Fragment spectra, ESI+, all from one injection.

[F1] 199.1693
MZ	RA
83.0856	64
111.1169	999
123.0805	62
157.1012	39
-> Peaks explained: 111.1169 C8H15+, 83.0856 C6H11+. Ion C12H23O2+, likely [M+H]+ of C12H22O2; structure open. (p = 0.76). RT = 9.7 min

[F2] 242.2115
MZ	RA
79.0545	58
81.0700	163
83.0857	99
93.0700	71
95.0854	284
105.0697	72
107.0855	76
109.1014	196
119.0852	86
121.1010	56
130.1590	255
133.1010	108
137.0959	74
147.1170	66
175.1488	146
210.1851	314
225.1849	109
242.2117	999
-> Peaks explained: 210.1851 C13H24NO+, 130.1590 C8H20N+, 109.1014 C8H13+, 95.0854 C7H11+. [M+H]+ of C14H27NO2; a weak lead is methyl (Z)-13-aminotridec-8-enoate, COC(=O)CCCCCCC=CCCCCN or something close to it. (p = 0.53). RT = 9.4 min.
Candidates for C14H27NO2 [M+H]+, with the chance of each: methyl (Z)-13-aminotridec-8-enoate, COC(=O)CCCCCCC=CCCCCN 0.53; none of these 0.47

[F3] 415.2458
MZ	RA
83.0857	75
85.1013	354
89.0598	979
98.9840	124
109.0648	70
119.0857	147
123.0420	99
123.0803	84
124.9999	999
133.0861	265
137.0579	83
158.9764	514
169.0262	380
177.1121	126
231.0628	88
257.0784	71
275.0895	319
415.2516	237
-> Main product ions: 275.0895 C8H20O8P+, 169.0262 C4H10O5P+, 133.0861 C6H13O3+, 124.9999 C2H6O4P+, 89.0598 C4H9O2+, 85.1013 C6H13+. [M+H]+ of C18H39O8P; a weak lead is CCCCCCCCCCOCCOCCOCCOCCOP(=O)(O)O or something close to it. (p = 0.54). RT = 9.4 min.
Candidates for C18H39O8P [M+H]+, with the chance of each: CCCCCCCCCCOCCOCCOCCOCCOP(=O)(O)O 0.54; none of these 0.46

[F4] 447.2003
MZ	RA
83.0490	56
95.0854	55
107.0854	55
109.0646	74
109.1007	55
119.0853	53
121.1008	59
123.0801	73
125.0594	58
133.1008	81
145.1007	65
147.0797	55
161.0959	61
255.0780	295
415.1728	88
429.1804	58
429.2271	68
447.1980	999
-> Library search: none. No formula scored well. Small ions: 161.0959 C11H13O+, 133.1008 C10H13+, 125.0594 C7H9O2+, 123.0801 C8H11O+, 121.1008 C9H13+, 109.0646 C7H9O+, 95.0854 C7H11+, 83.0490 C5H7O+. RT = 9.0 min

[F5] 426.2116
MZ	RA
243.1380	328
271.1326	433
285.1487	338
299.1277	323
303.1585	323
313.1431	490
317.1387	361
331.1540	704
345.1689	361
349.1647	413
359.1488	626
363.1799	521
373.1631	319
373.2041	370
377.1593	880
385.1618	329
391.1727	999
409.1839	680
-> Peaks explained: 377.1593 C20H25O7+, 363.1799 C20H27O6+, 359.1488 C20H23O6+, 349.1647 C19H25O6+, 331.1540 C19H23O5+, 313.1431 C19H21O4+. Ion C21H32NO8+, likely [M+NH4]+ of C21H28O8; structure open. (p = 0.93). RT = 7.8 min

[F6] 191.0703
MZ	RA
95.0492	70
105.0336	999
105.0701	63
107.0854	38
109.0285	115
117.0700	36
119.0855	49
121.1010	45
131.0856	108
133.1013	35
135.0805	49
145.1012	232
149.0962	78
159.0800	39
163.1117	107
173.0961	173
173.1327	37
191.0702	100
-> Assigned ions: 109.0285 C6H5O2+, 105.0336 C7H5O+, 95.0492 C6H7O+. Best ion formula, uncertain: C11H11O3+. (p = 0.72). RT = 8.3 min

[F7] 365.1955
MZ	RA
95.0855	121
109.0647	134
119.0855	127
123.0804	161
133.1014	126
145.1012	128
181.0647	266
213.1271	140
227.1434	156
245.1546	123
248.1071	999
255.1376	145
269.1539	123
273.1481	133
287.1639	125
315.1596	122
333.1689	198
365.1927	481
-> Fragments: 333.1689 C19H25O5+, 255.1376 C17H19O2+, 227.1434 C16H19O+, 213.1271 C15H17O+, 181.0647 C13H9O+, 123.0804 C8H11O+. Best ion formula, uncertain: C20H29O6+. (p = 0.77). RT = 9.5 min

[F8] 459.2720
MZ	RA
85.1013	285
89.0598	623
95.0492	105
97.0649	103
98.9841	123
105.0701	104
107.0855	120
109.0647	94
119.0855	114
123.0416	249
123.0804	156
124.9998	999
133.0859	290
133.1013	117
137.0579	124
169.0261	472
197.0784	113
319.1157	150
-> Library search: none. Tentative formulas, best first: C25H40NaO6+ (score 0.21, explains 100%). Small ions: 133.1013 C10H13+, 133.0859 C6H13O3+, 123.0804 C8H11O+, 119.0855 C9H11+, 107.0855 C8H11+, 95.0492 C6H7O+, 89.0598 C4H9O2+, 85.1013 C6H13+. Commonly read as 133.0859 (polyethylene glycol unit), 89.0598 (polyethylene glycol unit), though other structures fit. RT = 9.5 min

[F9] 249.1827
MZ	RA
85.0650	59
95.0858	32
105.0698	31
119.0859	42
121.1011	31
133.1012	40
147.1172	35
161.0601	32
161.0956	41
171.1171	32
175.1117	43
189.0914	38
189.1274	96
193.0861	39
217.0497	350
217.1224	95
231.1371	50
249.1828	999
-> Best ion formula, uncertain: C14H26NaO2+. This scan alone may not settle the call. RT = 9.7 min

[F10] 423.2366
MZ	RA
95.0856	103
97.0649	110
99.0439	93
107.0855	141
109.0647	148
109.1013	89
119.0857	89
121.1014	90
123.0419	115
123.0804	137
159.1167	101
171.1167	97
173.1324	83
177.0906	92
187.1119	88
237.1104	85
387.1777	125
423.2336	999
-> Ion C21H36NaO7+, likely [M+Na]+ of C21H36O7; structure open. This scan alone may not settle the call. (p = 0.83). RT = 9.5 min

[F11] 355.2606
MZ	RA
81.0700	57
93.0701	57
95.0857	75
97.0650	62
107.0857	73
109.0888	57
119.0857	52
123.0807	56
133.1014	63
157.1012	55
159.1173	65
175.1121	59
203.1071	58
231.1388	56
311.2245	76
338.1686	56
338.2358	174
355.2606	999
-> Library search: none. No formula scored well. Small ions: 159.1173 C12H15+, 133.1014 C10H13+, 123.0807 C8H11O+, 107.0857 C8H11+, 97.0650 C6H9O+, 95.0857 C7H11+, 93.0701 C7H9+, 81.0700 C6H9+. RT = 8.9 min

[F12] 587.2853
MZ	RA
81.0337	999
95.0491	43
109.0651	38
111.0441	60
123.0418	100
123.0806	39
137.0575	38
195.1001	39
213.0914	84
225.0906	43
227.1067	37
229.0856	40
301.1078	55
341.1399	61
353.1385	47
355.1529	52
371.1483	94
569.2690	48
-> Fragments: 371.1483 C21H23O6+, 353.1385 C21H21O5+, 301.1078 C17H17O5+, 213.0914 C14H13O2+, 111.0441 C6H7O2+, 81.0337 C5H5O+. Ion C32H43O10+, likely [M+H]+ of C32H42O10; structure open. (p = 0.83). RT = 9.5 min.
Candidates for C32H42O10 [M+H]+, with the chance of each: Isoyuanhuadine, C=C(C)C12OC3(C=CC=CCCCCC)OC1C1C4OC4(CO)C(O)C4(O)C(=O)C(C)=CC4C1(O3)C(C)C2OC(C)=O 0.15; C=C1C(=O)C2CC3(C)C(c4ccoc4)OC(=O)CC13OC1C(OC(=O)C(C)CC)C(O)C(C)(C)C(CC(=O)OC)C21C 0.06; none of these 0.79

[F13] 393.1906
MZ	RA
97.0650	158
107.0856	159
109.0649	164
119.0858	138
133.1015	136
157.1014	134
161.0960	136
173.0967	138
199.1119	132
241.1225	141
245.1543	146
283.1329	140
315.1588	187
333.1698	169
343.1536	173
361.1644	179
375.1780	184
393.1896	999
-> Peaks explained: 361.1644 C20H25O6+, 343.1536 C20H23O5+, 333.1698 C19H25O5+, 315.1588 C19H23O4+. Ion C21H29O7+, likely [M+H]+ of C21H28O7; structure open. (p = 0.84). RT = 8.7 min

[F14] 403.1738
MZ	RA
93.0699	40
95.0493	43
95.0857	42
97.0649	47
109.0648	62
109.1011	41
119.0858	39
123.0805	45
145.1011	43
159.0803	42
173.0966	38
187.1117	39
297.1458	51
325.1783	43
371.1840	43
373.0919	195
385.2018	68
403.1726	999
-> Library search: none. No formula scored well. Small ions: 145.1011 C11H13+, 123.0805 C8H11O+, 109.1011 C8H13+, 109.0648 C7H9O+, 97.0649 C6H9O+, 95.0857 C7H11+, 95.0493 C6H7O+, 93.0699 C7H9+. RT = 8.9 min

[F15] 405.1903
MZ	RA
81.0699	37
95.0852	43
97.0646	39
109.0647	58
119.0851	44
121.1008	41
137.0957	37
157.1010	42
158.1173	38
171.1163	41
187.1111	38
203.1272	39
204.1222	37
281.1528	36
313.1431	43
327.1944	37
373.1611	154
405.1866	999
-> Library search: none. No formula scored well. Small ions: 158.1173 C8H16NO2+, 157.1010 C12H13+, 121.1008 C9H13+, 109.0647 C7H9O+, 97.0646 C6H9O+, 95.0852 C7H11+, 81.0699 C6H9+. RT = 9.5 min

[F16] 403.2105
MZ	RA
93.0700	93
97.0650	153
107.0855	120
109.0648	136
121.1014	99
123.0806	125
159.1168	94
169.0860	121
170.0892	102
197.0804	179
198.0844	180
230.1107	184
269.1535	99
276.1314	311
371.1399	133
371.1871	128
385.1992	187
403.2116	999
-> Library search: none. No formula scored well. Neutral losses: H2O to 385.1992. Small ions: 159.1168 C12H15+, 123.0806 C8H11O+, 121.1014 C9H13+, 109.0648 C7H9O+, 107.0855 C8H11+, 97.0650 C6H9O+, 93.0700 C7H9+. RT = 9.2 min

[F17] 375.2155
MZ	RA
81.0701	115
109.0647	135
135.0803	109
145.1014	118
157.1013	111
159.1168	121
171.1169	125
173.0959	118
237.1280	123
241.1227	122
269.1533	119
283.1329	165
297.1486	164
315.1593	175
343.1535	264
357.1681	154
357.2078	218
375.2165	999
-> Best ion formula, uncertain: C22H31O5+. This scan alone may not settle the call. (p = 0.60). RT = 9.2 min

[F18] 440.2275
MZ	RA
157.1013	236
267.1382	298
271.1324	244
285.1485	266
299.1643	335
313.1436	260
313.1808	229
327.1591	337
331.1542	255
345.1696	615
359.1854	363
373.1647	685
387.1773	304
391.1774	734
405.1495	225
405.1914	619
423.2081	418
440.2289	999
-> Main product ions: 405.1914 C22H29O7+, 373.1647 C21H25O6+, 345.1696 C20H25O5+. Ion C22H34NO8+, likely [M+NH4]+ of C22H30O8; structure open. (p = 0.94). RT = 7.9 min

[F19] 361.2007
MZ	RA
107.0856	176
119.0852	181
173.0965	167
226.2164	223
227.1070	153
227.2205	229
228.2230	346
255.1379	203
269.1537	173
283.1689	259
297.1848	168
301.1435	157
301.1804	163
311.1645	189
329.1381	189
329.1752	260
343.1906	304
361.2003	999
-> Peaks explained: 343.1906 C21H27O4+, 329.1752 C20H25O4+. Composition C21H29O5+; not identified further. (p = 1.00). RT = 9.0 min

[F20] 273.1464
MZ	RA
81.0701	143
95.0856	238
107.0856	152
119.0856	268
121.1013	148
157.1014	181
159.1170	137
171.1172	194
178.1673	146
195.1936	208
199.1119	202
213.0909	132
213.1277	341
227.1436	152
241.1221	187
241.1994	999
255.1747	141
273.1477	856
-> Ion C15H22NaO3+, likely [M+Na]+ of C15H22O3; structure open. Another ion of the same compound would help confirm this. (p = 0.89). RT = 9.6 min

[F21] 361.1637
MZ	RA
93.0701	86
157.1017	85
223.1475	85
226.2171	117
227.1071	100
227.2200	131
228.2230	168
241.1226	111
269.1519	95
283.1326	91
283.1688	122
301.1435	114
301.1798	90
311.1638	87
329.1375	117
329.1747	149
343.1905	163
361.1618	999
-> Best ion formula, uncertain: C18H26NaO6+. Another ion of the same compound would help confirm this. (p = 0.56). RT = 9.0 min

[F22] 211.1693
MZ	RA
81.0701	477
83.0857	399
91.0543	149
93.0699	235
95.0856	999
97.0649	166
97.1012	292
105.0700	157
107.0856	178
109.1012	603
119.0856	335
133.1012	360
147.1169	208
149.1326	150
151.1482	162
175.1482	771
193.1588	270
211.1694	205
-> Peaks explained: 175.1482 C13H19+, 133.1012 C10H13+, 109.1012 C8H13+, 95.0856 C7H11+, 83.0857 C6H11+, 81.0701 C6H9+. Probably FA 13:1;O, C13H24O3, as [M+H-H2O]+. (p = 0.72). RT = 9.4 min

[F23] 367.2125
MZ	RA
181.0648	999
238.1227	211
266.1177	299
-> Best ion formula, uncertain: C20H31O6+. Another ion of the same compound would help confirm this. (p = 0.79). RT = 8.3 min

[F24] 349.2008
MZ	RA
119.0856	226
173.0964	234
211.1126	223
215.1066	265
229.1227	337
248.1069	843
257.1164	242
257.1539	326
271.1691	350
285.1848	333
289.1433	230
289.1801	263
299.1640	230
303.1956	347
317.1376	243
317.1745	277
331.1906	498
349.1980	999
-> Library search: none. No formula scored well. Neutral losses: H2O to 331.1906, CH4O to 317.1745, CH2O2 to 303.1956, CH2O2 + H2O to 285.1848. Small ions: 119.0856 C9H11+. RT = 9.3 min

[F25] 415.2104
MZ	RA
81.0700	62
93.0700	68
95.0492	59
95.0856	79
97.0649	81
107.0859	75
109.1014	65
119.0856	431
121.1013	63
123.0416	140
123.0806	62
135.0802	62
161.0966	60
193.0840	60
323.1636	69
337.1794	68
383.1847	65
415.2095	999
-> Best ion formula, uncertain: C24H31O6+. This scan alone may not settle the call. (p = 0.86). RT = 9.8 min

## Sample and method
Source given for the study: environmental samples
Mass spectrometer: Q Exactive
Sample metadata: material: seawater dissolved organic matter extract; extract: PPL solid-phase extraction, methanol eluate
Study: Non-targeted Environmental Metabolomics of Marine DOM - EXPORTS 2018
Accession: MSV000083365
